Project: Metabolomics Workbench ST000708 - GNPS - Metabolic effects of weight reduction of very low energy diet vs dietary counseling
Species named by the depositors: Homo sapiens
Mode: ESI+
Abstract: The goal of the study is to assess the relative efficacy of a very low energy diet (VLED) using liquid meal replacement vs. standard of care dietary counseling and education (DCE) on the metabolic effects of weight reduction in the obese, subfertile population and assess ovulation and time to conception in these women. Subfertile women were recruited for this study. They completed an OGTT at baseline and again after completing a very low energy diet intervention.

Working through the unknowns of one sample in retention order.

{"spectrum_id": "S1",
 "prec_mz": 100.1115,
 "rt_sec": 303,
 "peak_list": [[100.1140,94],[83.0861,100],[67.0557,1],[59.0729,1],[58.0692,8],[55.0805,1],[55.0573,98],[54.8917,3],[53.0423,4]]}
Mass differences fit NH3 to 83.0861. Fragments with one fitting formula: 83.0861 C6H11+.

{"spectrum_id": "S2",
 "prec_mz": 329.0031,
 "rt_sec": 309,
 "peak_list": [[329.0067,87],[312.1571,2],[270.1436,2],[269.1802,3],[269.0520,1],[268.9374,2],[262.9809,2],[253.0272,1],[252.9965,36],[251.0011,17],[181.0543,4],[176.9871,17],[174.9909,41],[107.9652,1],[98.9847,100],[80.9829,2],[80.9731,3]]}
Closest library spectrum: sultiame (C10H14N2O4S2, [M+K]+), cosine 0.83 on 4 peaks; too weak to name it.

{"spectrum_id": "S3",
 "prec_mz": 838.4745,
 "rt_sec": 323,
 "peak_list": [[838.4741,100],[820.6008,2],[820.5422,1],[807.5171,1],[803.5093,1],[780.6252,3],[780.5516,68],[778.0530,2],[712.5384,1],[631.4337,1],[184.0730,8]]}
Ion formula probably C48H69KN3O7+. This ion alone may not settle the call.

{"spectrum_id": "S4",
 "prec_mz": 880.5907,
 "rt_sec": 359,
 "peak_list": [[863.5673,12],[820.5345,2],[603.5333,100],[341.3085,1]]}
Likely formula C45H83O13P ([M+NH4]+, ion C45H87NO13P+). Class: Glycerophospholipids.
Annotated peaks: 603.5333 C39H71O4+; 863.5673 C45H84O13P+ (NH3 lost)

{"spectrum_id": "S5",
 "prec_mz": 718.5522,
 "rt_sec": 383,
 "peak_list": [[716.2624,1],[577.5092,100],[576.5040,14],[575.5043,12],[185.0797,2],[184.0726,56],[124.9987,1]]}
Ranked ion formulas (unconfirmed): C43H77NO5P+, score 0.18.

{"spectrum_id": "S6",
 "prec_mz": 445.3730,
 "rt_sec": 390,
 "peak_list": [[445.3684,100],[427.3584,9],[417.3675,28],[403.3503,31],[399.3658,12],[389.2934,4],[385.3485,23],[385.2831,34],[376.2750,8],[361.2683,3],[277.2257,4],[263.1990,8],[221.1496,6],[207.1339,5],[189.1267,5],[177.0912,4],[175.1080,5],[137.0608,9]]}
Mass differences fit CH2O2 to 399.3658. Fragments with one fitting formula: 137.0608 C8H9O2+.

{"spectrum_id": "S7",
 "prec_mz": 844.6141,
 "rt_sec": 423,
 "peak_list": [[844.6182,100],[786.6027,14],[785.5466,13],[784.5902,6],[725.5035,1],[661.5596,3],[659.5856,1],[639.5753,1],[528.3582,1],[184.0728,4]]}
Ion formula probably C48H88NNaO7P+. Class: Glycerophospholipids.
Annotated peaks: 528.3582 C30H52NNaO3P+; 661.5596 C45H73O3+; 785.5466 C45H79NaO7P+ (C3H9N lost); 844.6182 C48H88NNaO7P+ precursor

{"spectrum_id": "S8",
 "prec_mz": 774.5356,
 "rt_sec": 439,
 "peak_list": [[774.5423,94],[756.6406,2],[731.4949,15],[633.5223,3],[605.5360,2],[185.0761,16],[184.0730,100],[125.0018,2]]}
Ion formula probably C43H78NNaO7P+. This ion alone may not settle the call.
Annotated peaks: 731.4949 C41H73NaO7P+ (C2H5N lost); 774.5423 C43H78NNaO7P+ precursor

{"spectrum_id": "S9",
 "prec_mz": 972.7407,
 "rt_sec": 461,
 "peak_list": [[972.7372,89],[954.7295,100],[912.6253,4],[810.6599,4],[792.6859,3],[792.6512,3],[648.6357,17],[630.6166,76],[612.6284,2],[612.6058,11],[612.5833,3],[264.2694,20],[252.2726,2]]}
Tentatively the lipid Hex2Cer 42:2;O2 (C54H101NO13, [M+H]+).
Annotated peaks: 264.2694 C18H34N+; 612.6058 C42H78NO+; 630.6166 C42H80NO2+; 954.7295 C54H100NO12+ (H2O lost); 972.7372 C54H102NO13+ precursor

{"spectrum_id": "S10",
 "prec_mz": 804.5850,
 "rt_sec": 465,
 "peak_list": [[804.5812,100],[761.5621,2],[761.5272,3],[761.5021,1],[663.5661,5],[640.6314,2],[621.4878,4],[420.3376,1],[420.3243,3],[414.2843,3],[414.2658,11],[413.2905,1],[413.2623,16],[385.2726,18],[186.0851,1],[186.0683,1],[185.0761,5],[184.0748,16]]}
Ion formula probably C45H84NNaO7P+. This ion alone may not settle the call.
Annotated peaks: 184.0748 C12H10NO+; 663.5661 C43H76NaO3+; 804.5812 C45H84NNaO7P+ precursor

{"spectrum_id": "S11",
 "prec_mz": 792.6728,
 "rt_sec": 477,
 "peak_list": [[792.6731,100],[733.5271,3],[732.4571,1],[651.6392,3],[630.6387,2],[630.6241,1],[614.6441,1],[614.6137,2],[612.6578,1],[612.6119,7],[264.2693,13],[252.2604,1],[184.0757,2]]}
Probably HexCer 42:2;O2, C48H91NO8, as [M+H-H2O]+.
Annotated peaks: 184.0757 C12H10NO+; 264.2693 C18H34N+; 612.6119 C42H78NO+; 651.6392 C46H83O+; 792.6731 C48H90NO7+ precursor

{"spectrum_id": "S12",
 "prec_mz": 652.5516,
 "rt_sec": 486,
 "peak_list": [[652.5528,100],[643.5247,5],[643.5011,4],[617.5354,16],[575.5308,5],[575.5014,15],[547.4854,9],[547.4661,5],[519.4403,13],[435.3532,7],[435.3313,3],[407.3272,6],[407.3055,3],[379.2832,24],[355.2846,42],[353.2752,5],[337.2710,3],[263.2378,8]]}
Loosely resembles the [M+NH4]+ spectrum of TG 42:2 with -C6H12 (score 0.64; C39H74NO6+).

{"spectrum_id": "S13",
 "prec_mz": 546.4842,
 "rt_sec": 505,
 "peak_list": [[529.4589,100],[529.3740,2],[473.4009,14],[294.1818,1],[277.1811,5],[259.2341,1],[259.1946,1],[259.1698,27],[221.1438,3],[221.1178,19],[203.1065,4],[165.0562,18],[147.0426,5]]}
Tentatively CCCCCCCCCCCCCCCCCCOC(=O)C=Cc1cc(C(C)(C)C)c(O)c(C(C)(C)C)c1 or a related isomer (C35H60O3, [M+NH4]+).
Annotated peaks: 221.1178 C13H17O3+; 259.1698 C17H23O2+; 277.1811 C17H25O3+; 473.4009 C31H53O3+ (C4H11N lost); 529.4589 C35H61O3+ (NH3 lost)
Structure candidates for C35H60O3 [M+NH4]+, most likely first: CCCCCCCCCCCCCCCCCCOC(=O)C=Cc1cc(C(C)(C)C)c(O)c(C(C)(C)C)c1 0.67; none of these 0.33

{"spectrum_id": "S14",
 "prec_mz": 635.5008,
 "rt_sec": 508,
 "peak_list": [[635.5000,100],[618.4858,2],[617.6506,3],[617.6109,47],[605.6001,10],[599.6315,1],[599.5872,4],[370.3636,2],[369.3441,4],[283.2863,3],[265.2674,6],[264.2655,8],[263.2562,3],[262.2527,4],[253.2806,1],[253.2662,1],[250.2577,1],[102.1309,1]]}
Composition C37H72KO5+; not identified further. This ion alone may not settle the call.

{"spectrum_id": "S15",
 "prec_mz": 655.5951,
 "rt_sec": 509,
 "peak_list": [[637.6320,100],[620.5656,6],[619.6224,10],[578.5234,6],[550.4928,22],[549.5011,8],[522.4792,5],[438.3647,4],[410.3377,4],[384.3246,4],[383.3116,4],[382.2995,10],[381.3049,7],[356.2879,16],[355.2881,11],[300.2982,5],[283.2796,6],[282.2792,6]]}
Ion formula probably C39H79N2O5+. This ion alone may not settle the call.

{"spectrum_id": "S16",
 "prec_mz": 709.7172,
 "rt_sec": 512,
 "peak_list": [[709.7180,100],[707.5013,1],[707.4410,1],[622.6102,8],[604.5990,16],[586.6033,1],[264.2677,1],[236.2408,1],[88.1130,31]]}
Fragments with one fitting formula: 88.1130 C5H14N+. Ranked ion formulas (unconfirmed): C45H93N2O3+, score 0.19.

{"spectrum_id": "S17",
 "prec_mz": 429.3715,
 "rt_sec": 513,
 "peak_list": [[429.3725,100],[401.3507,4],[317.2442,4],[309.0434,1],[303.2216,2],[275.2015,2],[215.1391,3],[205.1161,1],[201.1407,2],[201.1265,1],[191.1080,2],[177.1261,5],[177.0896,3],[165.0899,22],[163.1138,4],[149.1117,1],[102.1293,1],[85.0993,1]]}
Composition C29H49O2+; not identified further.

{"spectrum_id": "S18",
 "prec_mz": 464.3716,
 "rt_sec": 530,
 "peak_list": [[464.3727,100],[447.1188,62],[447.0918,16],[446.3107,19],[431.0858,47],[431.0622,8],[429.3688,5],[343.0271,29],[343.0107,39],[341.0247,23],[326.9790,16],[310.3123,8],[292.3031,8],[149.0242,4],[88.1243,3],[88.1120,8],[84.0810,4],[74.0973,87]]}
Fragments with one fitting formula: 88.1120 C5H14N+, 74.0973 C4H12N+.

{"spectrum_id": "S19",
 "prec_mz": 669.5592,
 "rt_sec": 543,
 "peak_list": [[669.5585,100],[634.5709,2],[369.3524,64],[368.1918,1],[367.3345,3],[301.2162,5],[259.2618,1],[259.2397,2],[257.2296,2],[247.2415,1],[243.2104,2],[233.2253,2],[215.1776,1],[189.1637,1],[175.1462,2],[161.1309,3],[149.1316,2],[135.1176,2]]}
Tentatively CC(C=CC1=C(C)CCCC1(C)C)=CC=CC(C)=CC(=O)OC1CCC2(C)C(=CCC3C2CCC2(C)C(C(C)CCCC(C)C)CCC32)C1 or a related isomer (C47H72O2, [M+H]+).
Annotated peaks: 301.2162 C20H29O2+; 367.3345 C27H43+; 369.3524 C27H45+; 669.5585 C47H73O2+ precursor
Structure candidates for C47H72O2 [M+H]+, most likely first: CC(C=CC1=C(C)CCCC1(C)C)=CC=CC(C)=CC(=O)OC1CCC2(C)C(=CCC3C2CCC2(C)C(C(C)CCCC(C)C)CCC32)C1 0.26; CC(C=CC1=C(C)CCCC1(C)C)=CC=CC(C)=CC(=O)OC1CCC2(C)C(=CCC3C4CC(C(C)CCCC(C)C)CC4(C)CCC32)C1 0.11; none of these 0.63

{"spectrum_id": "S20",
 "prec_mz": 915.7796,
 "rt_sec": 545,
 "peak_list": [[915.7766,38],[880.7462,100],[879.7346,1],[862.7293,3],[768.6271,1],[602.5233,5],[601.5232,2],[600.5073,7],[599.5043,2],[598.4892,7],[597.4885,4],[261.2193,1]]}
Ion formula probably C57H104NO7+.

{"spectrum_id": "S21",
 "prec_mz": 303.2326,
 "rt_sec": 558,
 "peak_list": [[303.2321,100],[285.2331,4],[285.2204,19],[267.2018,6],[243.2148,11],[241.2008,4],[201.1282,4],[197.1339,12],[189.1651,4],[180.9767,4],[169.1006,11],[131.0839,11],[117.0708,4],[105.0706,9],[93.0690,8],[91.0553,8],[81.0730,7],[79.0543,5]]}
Composition C20H31O2+; not identified further.

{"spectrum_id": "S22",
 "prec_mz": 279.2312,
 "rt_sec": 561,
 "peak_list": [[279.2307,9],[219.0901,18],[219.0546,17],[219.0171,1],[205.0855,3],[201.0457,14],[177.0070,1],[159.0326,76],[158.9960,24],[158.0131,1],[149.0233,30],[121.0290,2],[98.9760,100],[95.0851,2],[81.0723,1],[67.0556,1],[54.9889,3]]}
Ion formula probably C18H31O2+. This spectrum alone may not be enough to confirm it. Much of the strong signal is not assigned to this ion.

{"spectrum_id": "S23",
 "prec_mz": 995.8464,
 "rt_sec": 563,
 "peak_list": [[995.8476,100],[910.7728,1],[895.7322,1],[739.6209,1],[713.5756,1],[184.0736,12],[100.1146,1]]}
Ion formula probably C59H116N2O7P+.
Annotated peaks: 184.0736 C5H15NO4P+; 895.7322 C52H100N2O7P+; 910.7728 C58H105NO4P+ (CH11NO3 lost); 995.8476 C59H116N2O7P+ precursor

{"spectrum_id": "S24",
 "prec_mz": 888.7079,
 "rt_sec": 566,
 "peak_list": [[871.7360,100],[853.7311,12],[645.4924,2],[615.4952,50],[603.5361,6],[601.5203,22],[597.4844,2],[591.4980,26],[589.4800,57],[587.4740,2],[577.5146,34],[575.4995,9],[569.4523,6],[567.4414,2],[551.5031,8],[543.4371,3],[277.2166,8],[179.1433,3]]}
Composition C57H94NO6+; not identified further.
Annotated peaks: 277.2166 C18H29O2+; 551.5031 C35H67O4+; 569.4523 C37H61O4+; 575.4995 C37H67O4+; 589.4800 C37H65O5+; 591.4980 C37H67O5+; 601.5203 C39H69O4+; 603.5361 C39H71O4+; 615.4952 C39H67O5+

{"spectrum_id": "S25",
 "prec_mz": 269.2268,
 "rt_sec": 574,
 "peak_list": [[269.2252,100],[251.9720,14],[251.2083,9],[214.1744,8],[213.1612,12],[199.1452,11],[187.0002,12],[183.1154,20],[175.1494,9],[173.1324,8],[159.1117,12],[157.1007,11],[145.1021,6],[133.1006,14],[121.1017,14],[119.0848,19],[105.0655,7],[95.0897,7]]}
Ion formula probably C20H29+.
